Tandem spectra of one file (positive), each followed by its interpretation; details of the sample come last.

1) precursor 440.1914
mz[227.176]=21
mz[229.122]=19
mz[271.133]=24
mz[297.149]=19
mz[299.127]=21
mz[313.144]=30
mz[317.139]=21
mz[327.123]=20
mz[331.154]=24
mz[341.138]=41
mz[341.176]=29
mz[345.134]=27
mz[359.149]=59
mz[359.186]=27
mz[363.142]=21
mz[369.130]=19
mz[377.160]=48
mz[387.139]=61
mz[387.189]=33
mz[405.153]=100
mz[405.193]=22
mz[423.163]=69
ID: The ion is C21H30NO9+. Observed at 5.4 min.
Peak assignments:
- 271.133 C17H19O3+ (loss of C4H11NO6)
- 297.149 C19H21O3+ (loss of C2H9NO6)
- 299.127 C18H19O4+ (loss of C3H11NO5)
- 313.144 C19H21O4+ (loss of C2H9NO5)
- 317.139 C18H21O5+ (loss of C3H9NO4)
- 327.123 C19H19O5+ (loss of C2H11NO4)
- 331.154 C19H23O5+ (loss of C2H7NO4)
- 341.138 C20H21O5+ (loss of CH9NO4)
- 345.134 C19H21O6+ (loss of C2H9NO3)
- 359.149 C20H23O6+ (loss of CH7NO3)
- 377.160 C20H25O7+ (loss of CH5NO2)
- 387.189 C18H29NO8+•

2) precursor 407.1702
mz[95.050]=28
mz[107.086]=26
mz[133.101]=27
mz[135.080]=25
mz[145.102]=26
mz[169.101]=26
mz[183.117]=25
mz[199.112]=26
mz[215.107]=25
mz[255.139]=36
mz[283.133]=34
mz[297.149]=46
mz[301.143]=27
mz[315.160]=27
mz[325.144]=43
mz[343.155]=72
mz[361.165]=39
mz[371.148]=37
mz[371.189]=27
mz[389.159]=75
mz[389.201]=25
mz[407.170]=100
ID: C21H27O8+; most likely C21H26O8 as [M+H]+. No structure assigned. Class: Prenol lipids. Observed at 5.4 min.
Peak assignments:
- 95.050 C6H7O+
- 107.086 C8H11+
- 133.101 C10H13+
- 135.080 C9H11O+
- 145.102 C11H13+
- 169.101 C13H13+
- 183.117 C14H15+
- 199.112 C14H15O+
- 215.107 C14H15O2+ (loss of C7H12O6)
- 255.139 C17H19O2+ (loss of C4H8O6)
- 283.133 C18H19O3+ (loss of C3H8O5)
- 297.149 C19H21O3+ (loss of C2H6O5)
- 301.143 C18H21O4+ (loss of C3H6O4)
- 315.160 C19H23O4+ (loss of C2H4O4)
- 325.144 C20H21O4+ (loss of CH6O4)
- 343.155 C20H23O5+ (loss of CH2O2 + H2O)
- 361.165 C20H25O6+ (loss of CH2O2)
- 407.170 C21H27O8+ precursor

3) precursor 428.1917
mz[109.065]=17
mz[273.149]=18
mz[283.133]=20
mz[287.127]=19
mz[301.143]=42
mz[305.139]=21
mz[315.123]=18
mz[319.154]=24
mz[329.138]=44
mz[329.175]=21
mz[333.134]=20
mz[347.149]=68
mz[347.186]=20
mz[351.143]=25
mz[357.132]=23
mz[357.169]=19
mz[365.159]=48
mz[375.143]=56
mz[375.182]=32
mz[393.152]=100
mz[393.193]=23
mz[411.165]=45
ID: C20H30NO9+; most likely C20H26O9 as [M+NH4]+. No structure assigned. Observed at 5.4 min.
Peak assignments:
- 109.065 C7H9O+
- 273.149 C17H21O3+ (loss of C3H9NO6)
- 283.133 C18H19O3+ (loss of C2H11NO6)
- 287.127 C17H19O4+ (loss of C3H11NO5)
- 301.143 C18H21O4+ (loss of C2H9NO5)
- 305.139 C17H21O5+ (loss of C3H9NO4)
- 315.123 C18H19O5+ (loss of C2H11NO4)
- 319.154 C18H23O5+ (loss of C2H7NO4)
- 329.138 C19H21O5+ (loss of CH9NO4)
- 333.134 C18H21O6+ (loss of C2H9NO3)
- 347.149 C19H23O6+ (loss of CH7NO3)
- 351.143 C18H23O7+ (loss of C2H7NO2)
- 365.159 C19H25O7+ (loss of CH5NO2)
- 375.143 C20H23O7+ (loss of 2 H2O + NH3)
- 411.165 C20H27O9+ (loss of NH3)

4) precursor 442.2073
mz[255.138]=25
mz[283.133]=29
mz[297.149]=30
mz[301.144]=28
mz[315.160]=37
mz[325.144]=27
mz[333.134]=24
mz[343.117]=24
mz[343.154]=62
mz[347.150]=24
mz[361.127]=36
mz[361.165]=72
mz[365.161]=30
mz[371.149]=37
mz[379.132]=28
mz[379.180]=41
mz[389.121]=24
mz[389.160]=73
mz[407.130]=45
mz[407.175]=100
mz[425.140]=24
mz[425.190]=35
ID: C21H32NO9+; most likely C21H28O9 as [M+NH4]+. No structure assigned. Observed at 5.4 min.
Peak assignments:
- 283.133 C18H19O3+ (loss of C3H13NO6)
- 297.149 C19H21O3+ (loss of C2H11NO6)
- 301.144 C18H21O4+ (loss of C3H11NO5)
- 315.160 C19H23O4+ (loss of C2H9NO5)
- 325.144 C20H21O4+ (loss of CH11NO5)
- 333.134 C18H21O6+ (loss of C3H11NO3)
- 343.154 C20H23O5+ (loss of CH9NO4)
- 347.150 C19H23O6+ (loss of C2H9NO3)
- 361.165 C20H25O6+ (loss of CH7NO3)
- 365.161 C19H25O7+ (loss of C2H7NO2)
- 371.149 C21H23O6+ (loss of H9NO3)
- 389.160 C21H25O7+ (loss of 2 H2O + NH3)

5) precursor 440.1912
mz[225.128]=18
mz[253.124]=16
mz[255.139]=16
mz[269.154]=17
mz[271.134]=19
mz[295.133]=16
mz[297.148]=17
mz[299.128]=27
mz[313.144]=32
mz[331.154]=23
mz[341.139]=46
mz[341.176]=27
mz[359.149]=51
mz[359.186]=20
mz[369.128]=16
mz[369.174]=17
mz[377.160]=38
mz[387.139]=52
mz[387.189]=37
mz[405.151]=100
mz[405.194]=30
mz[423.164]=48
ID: The ion is C21H30NO9+. Observed at 5.5 min.
Peak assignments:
- 225.128 C16H17O+
- 255.139 C17H19O2+ (loss of C4H11NO7)
- 269.154 C18H21O2+ (loss of C3H9NO7)
- 271.134 C17H19O3+ (loss of C4H11NO6)
- 295.133 C19H19O3+ (loss of C2H11NO6)
- 297.148 C19H21O3+ (loss of C2H9NO6)
- 299.128 C18H19O4+ (loss of C3H11NO5)
- 313.144 C19H21O4+ (loss of C2H9NO5)
- 331.154 C19H23O5+ (loss of C2H7NO4)
- 341.139 C20H21O5+ (loss of CH9NO4)
- 359.149 C20H23O6+ (loss of CH7NO3)
- 377.160 C20H25O7+ (loss of CH5NO2)
- 387.189 C18H29NO8+•

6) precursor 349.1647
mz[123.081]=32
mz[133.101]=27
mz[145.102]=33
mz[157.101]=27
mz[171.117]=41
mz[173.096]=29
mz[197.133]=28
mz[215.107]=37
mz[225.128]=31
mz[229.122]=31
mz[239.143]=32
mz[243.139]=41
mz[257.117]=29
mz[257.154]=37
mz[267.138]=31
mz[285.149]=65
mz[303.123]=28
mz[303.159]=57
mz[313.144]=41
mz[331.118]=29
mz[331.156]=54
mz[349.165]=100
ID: C19H25O6+; most likely C19H24O6 as [M+H]+. No structure assigned. Observed at 5.5 min.
Peak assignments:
- 123.081 C8H11O+
- 133.101 C10H13+
- 145.102 C11H13+
- 157.101 C12H13+ (loss of C7H12O6)
- 171.117 C13H15+ (loss of C6H10O6)
- 173.096 C12H13O+ (loss of C7H12O5)
- 197.133 C15H17+ (loss of C4H8O6)
- 215.107 C14H15O2+ (loss of C5H10O4)
- 225.128 C16H17O+ (loss of C3H8O5)
- 229.122 C15H17O2+ (loss of C4H8O4)
- 239.143 C17H19O+ (loss of C2H6O5)
- 243.139 C16H19O2+ (loss of C3H6O4)
- 257.154 C17H21O2+ (loss of C2H4O4)
- 267.138 C18H19O2+ (loss of CH6O4)
- 285.149 C18H21O3+ (loss of CH2O2 + H2O)
- 303.123 C17H19O5+ (loss of C2H6O)
- 303.159 C18H23O4+ (loss of CH2O2)
- 313.144 C19H21O4+ (loss of 2 H2O)
- 349.165 C19H25O6+ precursor

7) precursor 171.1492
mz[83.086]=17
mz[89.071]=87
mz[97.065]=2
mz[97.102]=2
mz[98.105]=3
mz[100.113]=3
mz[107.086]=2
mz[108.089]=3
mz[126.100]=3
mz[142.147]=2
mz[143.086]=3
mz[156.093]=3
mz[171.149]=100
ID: C9H19N2O+; most likely C9H18N2O as [M+H]+. No structure assigned. Observed at 5.5 min.
Ranked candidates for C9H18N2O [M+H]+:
- 3-Cyclohexyl-1,1-dimethylurea, CN(C)C(=O)NC1CCCCC1, p=0.24
- 1-Cyclohexyl-3-ethylurea, CCNC(=O)NC1CCCCC1, p=0.05
- other, p=0.71
Peak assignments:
- 83.086 C6H11+ (loss of C3H8N2O)
- 89.071 C3H9N2O+ (loss of C6H10)
- 171.149 C9H19N2O+ precursor

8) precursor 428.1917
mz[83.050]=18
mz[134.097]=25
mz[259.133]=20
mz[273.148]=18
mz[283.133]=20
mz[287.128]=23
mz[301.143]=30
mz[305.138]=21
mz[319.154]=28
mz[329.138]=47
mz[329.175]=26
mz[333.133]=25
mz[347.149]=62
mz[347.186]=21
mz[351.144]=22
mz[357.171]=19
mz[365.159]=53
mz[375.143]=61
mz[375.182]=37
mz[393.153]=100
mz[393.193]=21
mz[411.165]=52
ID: The ion is C20H30NO9+. Observed at 5.5 min.
Peak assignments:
- 83.050 C5H7O+
- 259.133 C16H19O3+ (loss of C4H11NO6)
- 283.133 C18H19O3+ (loss of C2H11NO6)
- 287.128 C17H19O4+ (loss of C3H11NO5)
- 301.143 C18H21O4+ (loss of C2H9NO5)
- 305.138 C17H21O5+ (loss of C3H9NO4)
- 319.154 C18H23O5+ (loss of C2H7NO4)
- 329.138 C19H21O5+ (loss of CH9NO4)
- 333.133 C18H21O6+ (loss of C2H9NO3)
- 347.149 C19H23O6+ (loss of CH7NO3)
- 351.144 C18H23O7+ (loss of C2H7NO2)
- 365.159 C19H25O7+ (loss of CH5NO2)
- 375.143 C20H23O7+ (loss of 2 H2O + NH3)
- 411.165 C20H27O9+ (loss of NH3)

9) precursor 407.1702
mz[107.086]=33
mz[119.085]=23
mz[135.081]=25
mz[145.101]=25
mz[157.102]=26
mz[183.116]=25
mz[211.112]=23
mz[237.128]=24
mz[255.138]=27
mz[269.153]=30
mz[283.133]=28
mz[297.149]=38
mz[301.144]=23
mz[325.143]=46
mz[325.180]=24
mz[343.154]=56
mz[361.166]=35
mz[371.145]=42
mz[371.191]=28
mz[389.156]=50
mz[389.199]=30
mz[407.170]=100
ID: C21H27O8+; most likely C21H26O8 as [M+H]+. No structure assigned. Observed at 5.5 min.
Peak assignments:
- 107.086 C8H11+
- 119.085 C9H11+
- 135.081 C9H11O+
- 145.101 C11H13+
- 157.102 C12H13+
- 211.112 C15H15O+ (loss of C6H12O7)
- 237.128 C17H17O+ (loss of C4H10O7)
- 255.138 C17H19O2+ (loss of C4H8O6)
- 283.133 C18H19O3+ (loss of C3H8O5)
- 297.149 C19H21O3+ (loss of C2H6O5)
- 301.144 C18H21O4+ (loss of C3H6O4)
- 325.143 C20H21O4+ (loss of CH6O4)
- 343.154 C20H23O5+ (loss of CH2O2 + H2O)
- 361.166 C20H25O6+ (loss of CH2O2)
- 407.170 C21H27O8+ precursor

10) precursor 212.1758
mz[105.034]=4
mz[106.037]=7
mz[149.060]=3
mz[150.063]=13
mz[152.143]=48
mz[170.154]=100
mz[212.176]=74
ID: C11H22N3O+; most likely C11H21N3O as [M+H]+. No structure assigned. Observed at 5.5 min.
Peak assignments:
- 152.143 C10H18N+ (loss of CH4N2O)
- 170.154 C10H20NO+ (loss of CH2N2)
- 212.176 C11H22N3O+ precursor

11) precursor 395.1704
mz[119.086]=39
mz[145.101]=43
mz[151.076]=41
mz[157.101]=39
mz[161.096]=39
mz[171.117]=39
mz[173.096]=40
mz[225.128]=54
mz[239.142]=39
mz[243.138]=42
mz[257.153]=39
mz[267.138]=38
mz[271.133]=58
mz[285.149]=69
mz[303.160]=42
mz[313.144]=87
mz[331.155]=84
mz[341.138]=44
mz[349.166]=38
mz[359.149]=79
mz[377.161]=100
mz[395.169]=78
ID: C20H27O8+; most likely C20H26O8 as [M+H]+. No structure assigned. Observed at 5.5 min.
Peak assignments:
- 119.086 C9H11+
- 145.101 C11H13+
- 151.076 C9H11O2+
- 157.101 C12H13+
- 161.096 C11H13O+
- 171.117 C13H15+
- 173.096 C12H13O+
- 225.128 C16H17O+ (loss of C4H10O7)
- 243.138 C16H19O2+ (loss of C4H8O6)
- 267.138 C18H19O2+ (loss of C2H8O6)
- 271.133 C17H19O3+ (loss of C3H8O5)
- 285.149 C18H21O3+ (loss of C2H6O5)
- 303.160 C18H23O4+ (loss of C2H4O4)
- 313.144 C19H21O4+ (loss of CH6O4)
- 331.155 C19H23O5+ (loss of CH2O2 + H2O)
- 341.138 C20H21O5+ (loss of 3 H2O)
- 349.166 C19H25O6+ (loss of CH2O2)
- 359.149 C20H23O6+ (loss of 2 H2O)
- 377.161 C20H25O7+ (loss of H2O)
- 395.169 C20H27O8+ precursor

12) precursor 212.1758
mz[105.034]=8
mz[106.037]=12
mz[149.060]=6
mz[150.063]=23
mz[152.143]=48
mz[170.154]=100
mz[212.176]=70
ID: C11H22N3O+; most likely C11H21N3O as [M+H]+. No structure assigned. A better scan would help confirm this. Observed at 5.6 min.
Peak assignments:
- 105.034 C7H5O+ (loss of C4H17N3)
- 152.143 C10H18N+ (loss of CH4N2O)
- 170.154 C10H20NO+ (loss of CH2N2)
- 212.176 C11H22N3O+ precursor

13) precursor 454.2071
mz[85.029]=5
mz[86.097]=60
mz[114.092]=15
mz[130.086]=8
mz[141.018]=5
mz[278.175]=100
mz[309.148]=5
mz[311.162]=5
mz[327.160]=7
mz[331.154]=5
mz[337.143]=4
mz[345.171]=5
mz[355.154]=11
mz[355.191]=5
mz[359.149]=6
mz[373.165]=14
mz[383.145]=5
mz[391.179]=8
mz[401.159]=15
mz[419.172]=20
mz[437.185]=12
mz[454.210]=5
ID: Tentative composition C22H32NO9+. Observed at 5.7 min.
Peak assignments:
- 85.029 C4H5O2+
- 86.097 C5H12N+
- 114.092 C6H12NO+
- 130.086 C6H12NO2+
- 141.018 C6H5O4+
- 278.175 C16H24NO3+ (loss of C6H8O6)
- 309.148 C20H21O3+ (loss of C2H11NO6)
- 327.160 C20H23O4+ (loss of C2H9NO5)
- 331.154 C19H23O5+ (loss of C3H9NO4)
- 337.143 C21H21O4+ (loss of CH11NO5)
- 345.171 C20H25O5+ (loss of C2H7NO4)
- 355.154 C21H23O5+ (loss of CH9NO4)
- 359.149 C20H23O6+ (loss of C2H9NO3)
- 373.165 C21H25O6+ (loss of CH7NO3)
- 419.172 C22H27O8+ (loss of H2O + NH3)
- 454.210 C22H32NO9+ precursor

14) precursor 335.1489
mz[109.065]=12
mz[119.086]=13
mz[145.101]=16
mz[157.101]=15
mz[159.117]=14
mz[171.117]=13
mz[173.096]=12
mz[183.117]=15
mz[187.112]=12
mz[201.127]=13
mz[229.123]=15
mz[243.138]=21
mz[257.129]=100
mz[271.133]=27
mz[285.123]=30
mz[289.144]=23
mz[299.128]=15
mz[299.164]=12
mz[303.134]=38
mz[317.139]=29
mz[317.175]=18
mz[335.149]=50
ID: C18H23O6+; most likely C18H22O6 as [M+H]+. No structure assigned. Observed at 5.7 min.
Peak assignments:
- 109.065 C7H9O+
- 119.086 C9H11+
- 145.101 C11H13+ (loss of C7H10O6)
- 157.101 C12H13+ (loss of C6H10O6)
- 159.117 C12H15+ (loss of C6H8O6)
- 171.117 C13H15+ (loss of C5H8O6)
- 173.096 C12H13O+ (loss of C6H10O5)
- 183.117 C14H15+ (loss of C4H8O6)
- 187.112 C13H15O+ (loss of C5H8O5)
- 201.127 C14H17O+ (loss of C4H6O5)
- 229.123 C15H17O2+ (loss of C3H6O4)
- 243.138 C16H19O2+ (loss of C2H4O4)
- 271.133 C17H19O3+ (loss of CH2O2 + H2O)
- 289.144 C17H21O4+ (loss of CH2O2)
- 299.128 C18H19O4+ (loss of 2 H2O)
- 317.139 C18H21O5+ (loss of H2O)
- 335.149 C18H23O6+ precursor

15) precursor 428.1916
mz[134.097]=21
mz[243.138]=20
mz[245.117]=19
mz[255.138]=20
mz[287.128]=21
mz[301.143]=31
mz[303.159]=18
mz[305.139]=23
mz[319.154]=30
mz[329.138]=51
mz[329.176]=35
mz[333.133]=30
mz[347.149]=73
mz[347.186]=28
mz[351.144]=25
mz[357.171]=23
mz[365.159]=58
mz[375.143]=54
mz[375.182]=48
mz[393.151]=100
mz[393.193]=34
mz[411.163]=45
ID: The ion is C20H30NO9+. Observed at 5.7 min.
Peak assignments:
- 243.138 C16H19O2+ (loss of C4H11NO7)
- 255.138 C17H19O2+ (loss of C3H11NO7)
- 287.128 C17H19O4+ (loss of C3H11NO5)
- 301.143 C18H21O4+ (loss of C2H9NO5)
- 303.159 C18H23O4+ (loss of C2H7NO5)
- 305.139 C17H21O5+ (loss of C3H9NO4)
- 319.154 C18H23O5+ (loss of C2H7NO4)
- 329.138 C19H21O5+ (loss of CH9NO4)
- 333.133 C18H21O6+ (loss of C2H9NO3)
- 347.149 C19H23O6+ (loss of CH7NO3)
- 351.144 C18H23O7+ (loss of C2H7NO2)
- 365.159 C19H25O7+ (loss of CH5NO2)
- 375.143 C20H23O7+ (loss of 2 H2O + NH3)

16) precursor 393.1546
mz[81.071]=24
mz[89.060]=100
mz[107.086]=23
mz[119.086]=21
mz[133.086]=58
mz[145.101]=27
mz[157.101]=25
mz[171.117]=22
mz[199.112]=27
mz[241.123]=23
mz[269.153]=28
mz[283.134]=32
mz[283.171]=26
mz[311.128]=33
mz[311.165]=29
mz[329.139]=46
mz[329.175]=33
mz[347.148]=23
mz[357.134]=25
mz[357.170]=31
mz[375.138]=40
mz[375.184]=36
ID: Neutral losses: 2 H2O to 357.134, CH2O2 + H2O to 329.139. Formula candidates: C20H25O8+ 0.83. The first would be C20H24O8 as [M+H]+. If C20H25O8+: peaks explained: 357.134 C20H21O6+, 329.139 C19H21O5+, 311.128 C19H19O4+, 283.134 C18H19O3+, 241.123 C16H17O2+, 199.112 C14H15O+, 171.117 C13H15+, 157.101 C12H13+, 145.101 C11H13+, 133.086 C6H13O3+, 119.086 C9H11+, 107.086 C8H11+, 89.060 C4H9O2+, 81.071 C6H9+. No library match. Observed at 5.7 min.

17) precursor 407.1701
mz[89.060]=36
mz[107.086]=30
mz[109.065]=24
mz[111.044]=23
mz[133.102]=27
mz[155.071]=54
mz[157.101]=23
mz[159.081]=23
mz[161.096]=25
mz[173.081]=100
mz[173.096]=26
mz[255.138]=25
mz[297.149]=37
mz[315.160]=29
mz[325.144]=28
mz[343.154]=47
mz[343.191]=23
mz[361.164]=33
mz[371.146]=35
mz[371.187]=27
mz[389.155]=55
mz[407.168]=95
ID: Neutral losses: CH2O2 + H2O to 343.154. Fragments with one fitting formula: 173.081 C8H13O4+, 157.101 C12H13+, 155.071 C8H11O3+, 133.102 C10H13+, 111.044 C6H7O2+, 109.065 C7H9O+, 107.086 C8H11+, 89.060 C4H9O2+. Commonly read as 89.060 (polyethylene glycol unit), though other structures fit. No confident formula. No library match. Observed at 5.8 min.

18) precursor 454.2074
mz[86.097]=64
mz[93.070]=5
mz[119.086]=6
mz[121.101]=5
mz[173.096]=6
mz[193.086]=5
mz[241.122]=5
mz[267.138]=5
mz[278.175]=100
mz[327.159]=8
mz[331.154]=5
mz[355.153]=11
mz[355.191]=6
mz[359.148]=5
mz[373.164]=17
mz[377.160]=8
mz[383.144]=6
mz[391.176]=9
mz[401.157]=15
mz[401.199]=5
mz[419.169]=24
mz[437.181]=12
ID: Tentative composition C22H32NO9+. Observed at 5.9 min.
Peak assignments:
- 86.097 C5H12N+
- 93.070 C7H9+
- 119.086 C9H11+
- 121.101 C9H13+
- 173.096 C12H13O+
- 193.086 C11H13O3+
- 241.122 C16H17O2+
- 278.175 C16H24NO3+ (loss of C6H8O6)
- 327.159 C20H23O4+ (loss of C2H9NO5)
- 373.164 C21H25O6+ (loss of CH7NO3)
- 377.160 C20H25O7+ (loss of C2H7NO2)
- 391.176 C21H27O7+ (loss of CH5NO2)
- 437.181 C22H29O9+ (loss of NH3)

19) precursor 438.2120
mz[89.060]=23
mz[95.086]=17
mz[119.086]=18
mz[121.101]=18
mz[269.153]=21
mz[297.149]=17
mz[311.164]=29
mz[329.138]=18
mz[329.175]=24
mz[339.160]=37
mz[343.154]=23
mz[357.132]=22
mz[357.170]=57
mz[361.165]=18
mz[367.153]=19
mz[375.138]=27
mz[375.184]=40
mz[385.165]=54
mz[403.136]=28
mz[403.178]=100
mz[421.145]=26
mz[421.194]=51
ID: C22H32NO8+; most likely C22H28O8 as [M+NH4]+. No structure assigned. Observed at 5.9 min.
Peak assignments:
- 89.060 C4H9O2+
- 95.086 C7H11+
- 119.086 C9H11+
- 121.101 C9H13+
- 269.153 C18H21O2+ (loss of C4H11NO6)
- 297.149 C19H21O3+ (loss of C3H11NO5)
- 311.164 C20H23O3+ (loss of C2H9NO5)
- 329.138 C19H21O5+ (loss of C3H11NO3)
- 329.175 C20H25O4+ (loss of C2H7NO4)
- 339.160 C21H23O4+ (loss of CH9NO4)
- 343.154 C20H23O5+ (loss of C2H9NO3)
- 357.170 C21H25O5+ (loss of CH7NO3)
- 361.165 C20H25O6+ (loss of C2H7NO2)
- 385.165 C22H25O6+ (loss of 2 H2O + NH3)

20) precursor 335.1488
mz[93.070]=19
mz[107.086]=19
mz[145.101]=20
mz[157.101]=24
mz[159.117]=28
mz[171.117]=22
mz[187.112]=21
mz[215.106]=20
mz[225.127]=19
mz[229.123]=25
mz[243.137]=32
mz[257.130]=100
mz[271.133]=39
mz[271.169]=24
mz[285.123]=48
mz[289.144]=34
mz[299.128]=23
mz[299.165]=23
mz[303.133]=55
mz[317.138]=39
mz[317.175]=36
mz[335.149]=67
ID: The ion is C18H23O6+. Observed at 5.9 min.
Peak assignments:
- 93.070 C7H9+
- 107.086 C8H11+
- 145.101 C11H13+ (loss of C7H10O6)
- 157.101 C12H13+ (loss of C6H10O6)
- 159.117 C12H15+ (loss of C6H8O6)
- 171.117 C13H15+ (loss of C5H8O6)
- 187.112 C13H15O+ (loss of C5H8O5)
- 215.106 C14H15O2+ (loss of C4H8O4)
- 225.127 C16H17O+ (loss of C2H6O5)
- 229.123 C15H17O2+ (loss of C3H6O4)
- 271.133 C17H19O3+ (loss of CH2O2 + H2O)
- 289.144 C17H21O4+ (loss of CH2O2)
- 299.128 C18H19O4+ (loss of 2 H2O)
- 317.138 C18H21O5+ (loss of H2O)
- 335.149 C18H23O6+ precursor

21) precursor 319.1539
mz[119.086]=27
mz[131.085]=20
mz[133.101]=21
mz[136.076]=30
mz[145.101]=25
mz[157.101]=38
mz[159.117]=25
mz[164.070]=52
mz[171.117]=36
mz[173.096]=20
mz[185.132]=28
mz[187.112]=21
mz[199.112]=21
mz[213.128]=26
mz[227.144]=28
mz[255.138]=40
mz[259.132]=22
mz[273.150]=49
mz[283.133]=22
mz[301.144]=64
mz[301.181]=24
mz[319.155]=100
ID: C18H23O5+; most likely C18H22O5 as [M+H]+. No structure assigned. Observed at 5.9 min.
Peak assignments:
- 119.086 C9H11+
- 131.085 C10H11+ (loss of C8H12O5)
- 133.101 C10H13+ (loss of C8H10O5)
- 145.101 C11H13+ (loss of C7H10O5)
- 157.101 C12H13+ (loss of C6H10O5)
- 159.117 C12H15+ (loss of C6H8O5)
- 171.117 C13H15+ (loss of C5H8O5)
- 173.096 C12H13O+ (loss of C6H10O4)
- 185.132 C14H17+ (loss of C4H6O5)
- 187.112 C13H15O+ (loss of C5H8O4)
- 199.112 C14H15O+ (loss of C4H8O4)
- 213.128 C15H17O+ (loss of C3H6O4)
- 227.144 C16H19O+ (loss of C2H4O4)
- 255.138 C17H19O2+ (loss of CH2O2 + H2O)
- 273.150 C17H21O3+ (loss of CH2O2)
- 283.133 C18H19O3+ (loss of 2 H2O)
- 301.144 C18H21O4+ (loss of H2O)
- 319.155 C18H23O5+ precursor

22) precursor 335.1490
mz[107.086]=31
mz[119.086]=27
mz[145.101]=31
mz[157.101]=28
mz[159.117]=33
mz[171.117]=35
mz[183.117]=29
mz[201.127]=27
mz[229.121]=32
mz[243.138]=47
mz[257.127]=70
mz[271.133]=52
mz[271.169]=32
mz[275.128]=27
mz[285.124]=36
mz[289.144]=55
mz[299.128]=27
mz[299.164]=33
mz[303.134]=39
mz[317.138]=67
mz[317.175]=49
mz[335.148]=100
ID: C18H23O6+; most likely C18H22O6 as [M+H]+. No structure assigned. Observed at 6.0 min.
Peak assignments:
- 107.086 C8H11+
- 119.086 C9H11+
- 145.101 C11H13+ (loss of C7H10O6)
- 157.101 C12H13+ (loss of C6H10O6)
- 159.117 C12H15+ (loss of C6H8O6)
- 171.117 C13H15+ (loss of C5H8O6)
- 183.117 C14H15+ (loss of C4H8O6)
- 201.127 C14H17O+ (loss of C4H6O5)
- 243.138 C16H19O2+ (loss of C2H4O4)
- 271.133 C17H19O3+ (loss of CH2O2 + H2O)
- 275.128 C16H19O4+ (loss of C2H4O2)
- 289.144 C17H21O4+ (loss of CH2O2)
- 299.128 C18H19O4+ (loss of 2 H2O)
- 317.138 C18H21O5+ (loss of H2O)
- 335.148 C18H23O6+ precursor

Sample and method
Source given for the study: environmental samples
Acquired on: Q Exactive
Preparation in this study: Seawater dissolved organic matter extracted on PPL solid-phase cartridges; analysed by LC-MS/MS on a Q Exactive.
Setting: coastal survey (MBHUI)
Extract: PPL solid phase extraction
Material: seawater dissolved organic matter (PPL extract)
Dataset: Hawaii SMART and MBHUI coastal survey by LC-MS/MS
Keywords: DOM, Hawaii, Non-targeted LC-MS/MS
Accession: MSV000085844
